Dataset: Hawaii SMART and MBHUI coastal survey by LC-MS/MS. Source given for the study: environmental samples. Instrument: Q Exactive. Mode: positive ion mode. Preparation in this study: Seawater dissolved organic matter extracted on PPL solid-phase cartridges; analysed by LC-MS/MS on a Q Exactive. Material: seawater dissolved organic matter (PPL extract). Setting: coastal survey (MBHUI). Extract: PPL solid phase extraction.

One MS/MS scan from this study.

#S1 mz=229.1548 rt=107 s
229.155 / 100 [precursor]
86.097 / 93 [C5H12N+]
116.071 / 66 [C5H10NO2+]
183.114 / 11
201.125 / 10 [C9H17N2O3+ (loss of C2H4)]
183.149 / 9 [C10H19N2O+ (loss of CH2O2)]
211.109 / 8
165.054 / 8
95.049 / 7 [C6H7O+]
109.065 / 7 [C7H9O+]
Likely formula C11H20N2O3 ([M+H]+, ion C11H21N2O3+). Likely class: Carboxylic acids and derivatives.
Possible structures for C11H20N2O3 [M+H]+ (probability): Leucylproline, CC(C)CC(N)C(=O)N1CCCC1C(=O)O: 0.15 | CCCCNCC(=O)N1CCCC1C(=O)O (in silico): 0.03 | something else: 0.82
